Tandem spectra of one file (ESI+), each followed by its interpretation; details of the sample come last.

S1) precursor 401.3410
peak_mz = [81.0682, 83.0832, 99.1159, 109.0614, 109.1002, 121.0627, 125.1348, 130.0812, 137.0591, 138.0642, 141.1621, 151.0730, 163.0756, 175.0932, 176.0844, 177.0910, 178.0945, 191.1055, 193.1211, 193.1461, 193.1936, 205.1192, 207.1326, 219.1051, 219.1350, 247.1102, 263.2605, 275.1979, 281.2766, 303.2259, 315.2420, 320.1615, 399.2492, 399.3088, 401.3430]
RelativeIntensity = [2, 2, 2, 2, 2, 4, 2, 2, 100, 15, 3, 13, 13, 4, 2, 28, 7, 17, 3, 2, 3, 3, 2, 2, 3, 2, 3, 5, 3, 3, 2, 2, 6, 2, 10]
C27H45O2+; most likely C27H44O2 as [M+H]+. No structure assigned. This scan alone may not settle the call. (p = 0.75). RT 7.6 min.
Ranked candidates for C27H44O2 [M+H]+: 2,8-dimethyl-2-(4,8,12-trimethyltridecyl)chromen-6-ol, Cc1cc(O)cc2c1OC(C)(CCCC(C)CCCC(C)CCCC(C)C)C=C2 (13%) | CC(=CCCC1(C)CCc2cc(O)cc(C)c2O1)CCCC(C)CCCC(C)C (7%) | CC(=CCCC(C)CCCC1(C)CCc2cc(O)cc(C)c2O1)CCCC(C)C (6%) | CC(C)=CCCC(C)CCCC(C)CCCC1(C)CCc2cc(O)cc(C)c2O1 (5%) | something else (69%)
Assigned peaks: m/z 137.0591 C8H9O2+ | m/z 177.0910 C11H13O2+ | m/z 191.1055 C12H15O2+ | m/z 275.1979 C18H27O2+ loss of C9H18 | m/z 401.3430 precursor

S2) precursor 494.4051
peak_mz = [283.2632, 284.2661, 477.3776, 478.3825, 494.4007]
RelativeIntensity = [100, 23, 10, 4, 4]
Ion formula C26H56NO7+; adduct and structure open. Much of the strong signal is not assigned to this ion. RT 7.6 min.

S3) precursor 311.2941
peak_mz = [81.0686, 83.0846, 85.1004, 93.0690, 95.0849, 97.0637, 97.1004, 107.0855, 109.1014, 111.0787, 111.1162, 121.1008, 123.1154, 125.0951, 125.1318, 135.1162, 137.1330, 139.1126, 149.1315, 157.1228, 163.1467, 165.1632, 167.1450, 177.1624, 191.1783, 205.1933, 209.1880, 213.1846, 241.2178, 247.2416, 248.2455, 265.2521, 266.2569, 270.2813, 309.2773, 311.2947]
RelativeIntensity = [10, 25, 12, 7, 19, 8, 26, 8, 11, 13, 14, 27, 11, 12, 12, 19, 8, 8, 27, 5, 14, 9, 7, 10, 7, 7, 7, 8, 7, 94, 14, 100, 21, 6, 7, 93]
Neutral losses: C2H6O to 265.2521. Formula candidates: C20H39O2+ 0.81. The first would be C20H38O2 as [M+H]+. Assuming C20H39O2+: assigned ions: 265.2521 C18H33O+, 247.2416 C18H31+, 213.1846 C13H25O2+, 209.1880 C14H25O+, 165.1632 C12H21+, 163.1467 C12H19+, 149.1315 C11H17+, 135.1162 C10H15+, 125.1318 C9H17+, 125.0951 C8H13O+, 123.1154 C9H15+, 121.1008 C9H13+, 111.1162 C8H15+, 109.1014 C8H13+, 107.0855 C8H11+, 97.1004 C7H13+, 97.0637 C6H9O+, 95.0849 C7H11+, 93.0690 C7H9+, 85.1004 C6H13+, 83.0846 C6H11+, 81.0686 C6H9+. RT 7.6 min.

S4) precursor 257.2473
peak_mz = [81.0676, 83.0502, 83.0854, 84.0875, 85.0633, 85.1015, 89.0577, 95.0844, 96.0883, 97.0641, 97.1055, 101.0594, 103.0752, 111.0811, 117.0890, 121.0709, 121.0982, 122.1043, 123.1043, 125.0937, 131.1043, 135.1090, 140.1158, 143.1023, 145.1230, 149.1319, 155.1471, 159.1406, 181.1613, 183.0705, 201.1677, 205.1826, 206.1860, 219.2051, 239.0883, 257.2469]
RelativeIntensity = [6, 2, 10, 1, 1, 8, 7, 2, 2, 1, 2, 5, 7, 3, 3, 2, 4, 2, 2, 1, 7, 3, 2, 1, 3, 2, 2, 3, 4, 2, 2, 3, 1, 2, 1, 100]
Ion formula C16H33O2+; adduct and structure open. RT 7.6 min.

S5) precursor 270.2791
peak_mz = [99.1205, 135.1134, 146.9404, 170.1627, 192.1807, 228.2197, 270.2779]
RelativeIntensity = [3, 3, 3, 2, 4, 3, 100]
Ion formula C17H36NO+; adduct and structure open. This scan alone may not settle the call. RT 7.7 min.

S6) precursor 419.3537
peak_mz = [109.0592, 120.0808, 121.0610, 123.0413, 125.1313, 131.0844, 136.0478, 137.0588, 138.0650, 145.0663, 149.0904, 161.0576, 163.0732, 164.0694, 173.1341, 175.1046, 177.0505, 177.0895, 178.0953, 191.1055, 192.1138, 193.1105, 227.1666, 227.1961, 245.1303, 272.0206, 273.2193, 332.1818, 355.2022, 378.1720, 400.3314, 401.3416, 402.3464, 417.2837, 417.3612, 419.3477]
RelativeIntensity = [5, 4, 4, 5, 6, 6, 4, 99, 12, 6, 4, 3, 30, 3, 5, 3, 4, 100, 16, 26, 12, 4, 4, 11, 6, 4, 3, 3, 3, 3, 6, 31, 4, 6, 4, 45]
C27H47O3+; most likely C27H46O3 as [M+H]+. No structure assigned. This scan alone may not settle the call. (p = 0.79). RT 7.7 min.
Ranked candidates for C27H46O3 [M+H]+: Cc1cc(O)cc2c1OC(C)(CCCC(C)CCCC(C)CCCC(C)CO)CC2 (35%) | something else (65%)
Assigned peaks: m/z 125.1313 C9H17+ | m/z 131.0844 C10H11+ | m/z 137.0588 C8H9O2+ | m/z 177.0895 C11H13O2+ | m/z 191.1055 C12H15O2+ | m/z 192.1138 C12H16O2+• | m/z 419.3477 precursor

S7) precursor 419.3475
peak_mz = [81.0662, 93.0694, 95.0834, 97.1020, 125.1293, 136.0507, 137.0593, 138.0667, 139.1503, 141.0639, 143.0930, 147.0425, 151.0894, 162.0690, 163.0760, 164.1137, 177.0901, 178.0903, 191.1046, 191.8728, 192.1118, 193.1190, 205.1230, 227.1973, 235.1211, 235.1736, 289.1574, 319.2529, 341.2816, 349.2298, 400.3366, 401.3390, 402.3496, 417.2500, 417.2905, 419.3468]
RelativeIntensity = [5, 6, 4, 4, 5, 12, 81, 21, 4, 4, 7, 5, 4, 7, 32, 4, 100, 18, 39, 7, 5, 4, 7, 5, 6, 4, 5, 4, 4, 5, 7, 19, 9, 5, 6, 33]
Small ions: 137.0593 C8H9O2+, 93.0694 C7H9+. RT 7.7 min.

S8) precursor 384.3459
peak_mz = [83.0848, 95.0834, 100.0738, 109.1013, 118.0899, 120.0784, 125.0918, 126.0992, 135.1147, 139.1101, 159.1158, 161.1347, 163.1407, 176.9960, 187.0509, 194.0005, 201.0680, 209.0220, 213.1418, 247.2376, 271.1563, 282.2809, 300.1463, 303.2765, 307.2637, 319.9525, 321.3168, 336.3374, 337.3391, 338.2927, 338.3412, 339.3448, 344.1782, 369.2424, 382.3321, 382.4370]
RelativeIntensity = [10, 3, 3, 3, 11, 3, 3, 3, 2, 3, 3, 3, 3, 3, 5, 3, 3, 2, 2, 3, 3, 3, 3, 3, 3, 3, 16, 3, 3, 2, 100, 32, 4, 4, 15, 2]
C23H46NO3+; most likely C23H45NO3 as [M+H]+. No structure assigned. (p = 0.83). RT 7.7 min.
Assigned peaks: m/z 83.0848 C6H11+ | m/z 338.3412 C22H44NO+ loss of CH2O2

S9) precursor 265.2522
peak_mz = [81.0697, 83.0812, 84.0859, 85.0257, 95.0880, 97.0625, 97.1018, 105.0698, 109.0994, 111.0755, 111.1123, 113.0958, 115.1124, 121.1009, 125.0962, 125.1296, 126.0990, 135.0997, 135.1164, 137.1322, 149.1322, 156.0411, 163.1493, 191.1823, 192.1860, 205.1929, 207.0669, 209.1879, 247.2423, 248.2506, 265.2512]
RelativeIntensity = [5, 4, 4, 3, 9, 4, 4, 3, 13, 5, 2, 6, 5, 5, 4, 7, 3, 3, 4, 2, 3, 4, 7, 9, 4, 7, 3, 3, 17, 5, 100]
Ion formula C18H33O+; adduct and structure open. RT 7.7 min.

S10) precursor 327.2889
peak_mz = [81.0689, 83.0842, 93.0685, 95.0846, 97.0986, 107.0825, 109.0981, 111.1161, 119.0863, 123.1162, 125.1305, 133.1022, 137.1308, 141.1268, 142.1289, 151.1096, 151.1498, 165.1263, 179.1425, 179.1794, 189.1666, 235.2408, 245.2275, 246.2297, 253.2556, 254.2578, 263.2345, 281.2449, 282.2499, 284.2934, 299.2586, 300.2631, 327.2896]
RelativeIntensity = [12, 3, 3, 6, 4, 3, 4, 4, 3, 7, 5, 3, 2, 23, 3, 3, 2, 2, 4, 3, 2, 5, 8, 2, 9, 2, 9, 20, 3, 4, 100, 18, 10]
C20H39O3+; most likely C20H38O3 as [M+H]+. No structure assigned. RT 7.8 min.

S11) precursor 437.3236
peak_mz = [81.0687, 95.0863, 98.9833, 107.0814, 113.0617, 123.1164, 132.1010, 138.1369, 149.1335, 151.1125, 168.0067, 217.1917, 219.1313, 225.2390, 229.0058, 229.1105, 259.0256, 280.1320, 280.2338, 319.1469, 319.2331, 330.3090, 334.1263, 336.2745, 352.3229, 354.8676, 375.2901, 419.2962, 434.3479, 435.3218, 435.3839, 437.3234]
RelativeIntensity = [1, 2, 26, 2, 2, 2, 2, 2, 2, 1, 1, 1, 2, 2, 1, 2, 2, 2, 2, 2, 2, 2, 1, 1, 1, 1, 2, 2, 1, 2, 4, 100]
Best ion formula, uncertain: C24H46NaO5+. This ion alone may not settle the call. (p = 0.68). RT 7.8 min.
Assigned peaks: m/z 81.0687 C6H9+ | m/z 123.1164 C9H15+ | m/z 437.3234 precursor

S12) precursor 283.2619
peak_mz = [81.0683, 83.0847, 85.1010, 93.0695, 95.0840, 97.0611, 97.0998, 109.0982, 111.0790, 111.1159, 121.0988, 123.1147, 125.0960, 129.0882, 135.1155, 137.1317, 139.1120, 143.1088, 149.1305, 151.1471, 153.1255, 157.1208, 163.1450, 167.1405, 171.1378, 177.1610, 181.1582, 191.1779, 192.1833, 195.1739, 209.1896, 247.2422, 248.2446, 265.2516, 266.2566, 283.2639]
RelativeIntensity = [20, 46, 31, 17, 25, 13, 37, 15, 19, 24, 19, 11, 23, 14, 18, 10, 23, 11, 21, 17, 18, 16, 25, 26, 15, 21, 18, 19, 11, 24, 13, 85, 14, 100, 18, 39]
Ion formula C18H35O2+; adduct and structure open. This scan alone may not settle the call. (p = 0.97). RT 7.8 min.
Assigned peaks: m/z 83.0847 C6H11+ | m/z 85.1010 C6H13+ loss of C12H22O2 | m/z 93.0695 C7H9+ loss of C11H26O2 | m/z 95.0840 C7H11+ loss of C11H24O2 | m/z 97.0998 C7H13+ loss of C11H22O2 | m/z 111.0790 C7H11O+ loss of C11H24O | m/z 111.1159 C8H15+ loss of C10H20O2 | m/z 125.0960 C8H13O+ loss of C10H22O | m/z 135.1155 C10H15+ loss of C8H20O2 | m/z 137.1317 C10H17+ loss of C8H18O2 | m/z 151.1471 C11H19+ loss of C7H16O2 | m/z 157.1208 C9H17O2+ loss of C9H18 | m/z 171.1378 C10H19O2+ loss of C8H16 | m/z 181.1582 C12H21O+ loss of C6H14O | m/z 195.1739 C13H23O+ loss of C5H12O | m/z 209.1896 C14H25O+ loss of C4H10O | m/z 265.2516 C18H33O+ loss of H2O | m/z 283.2639 precursor

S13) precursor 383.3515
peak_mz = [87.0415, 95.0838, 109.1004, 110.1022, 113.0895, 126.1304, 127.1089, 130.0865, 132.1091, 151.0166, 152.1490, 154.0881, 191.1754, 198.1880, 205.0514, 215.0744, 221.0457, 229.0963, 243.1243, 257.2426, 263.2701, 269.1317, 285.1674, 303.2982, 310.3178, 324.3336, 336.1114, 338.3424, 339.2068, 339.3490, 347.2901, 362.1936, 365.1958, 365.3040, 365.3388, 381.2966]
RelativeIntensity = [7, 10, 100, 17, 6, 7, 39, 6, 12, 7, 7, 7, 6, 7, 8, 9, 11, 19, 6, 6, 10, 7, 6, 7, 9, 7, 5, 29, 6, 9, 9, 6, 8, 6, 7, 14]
Ion formula C24H47O3+; adduct and structure open. Much of the strong signal is not assigned to this ion. RT 7.8 min.

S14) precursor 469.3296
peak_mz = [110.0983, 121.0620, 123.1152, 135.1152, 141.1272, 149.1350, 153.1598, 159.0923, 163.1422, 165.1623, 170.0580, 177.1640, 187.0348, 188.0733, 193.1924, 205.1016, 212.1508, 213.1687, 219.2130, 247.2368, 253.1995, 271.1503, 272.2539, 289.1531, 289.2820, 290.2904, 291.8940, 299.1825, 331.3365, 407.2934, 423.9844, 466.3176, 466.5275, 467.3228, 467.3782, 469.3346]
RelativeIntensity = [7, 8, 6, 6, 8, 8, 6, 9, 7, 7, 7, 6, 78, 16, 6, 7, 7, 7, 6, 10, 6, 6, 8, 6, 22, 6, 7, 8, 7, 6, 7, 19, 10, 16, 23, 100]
Small ions: 165.1623 C12H21+, 141.1272 C9H17O+. RT 7.8 min.

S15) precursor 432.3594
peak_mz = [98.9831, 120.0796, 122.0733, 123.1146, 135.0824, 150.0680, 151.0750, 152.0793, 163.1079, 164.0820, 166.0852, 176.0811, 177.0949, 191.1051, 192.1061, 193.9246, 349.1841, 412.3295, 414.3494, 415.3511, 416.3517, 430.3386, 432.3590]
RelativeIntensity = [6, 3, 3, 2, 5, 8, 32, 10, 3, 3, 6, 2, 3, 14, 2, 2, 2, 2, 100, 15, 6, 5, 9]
Best ion formula, uncertain: C26H46N3O2+. This scan alone may not settle the call. RT 7.8 min.

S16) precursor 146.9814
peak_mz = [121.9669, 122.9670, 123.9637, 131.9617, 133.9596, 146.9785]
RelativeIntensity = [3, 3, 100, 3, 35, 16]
Likely inorganic or metal-containing ion. (p = 0.80). RT 7.8 min.

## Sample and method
Organism: Homo sapiens
MS platform: maXis impact HD
Material: stool (fecal swab)
Extract: 90% ethanol-water
Method: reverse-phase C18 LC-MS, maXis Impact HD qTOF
Project: American Gut Phase 1 - Metabolomics
Repository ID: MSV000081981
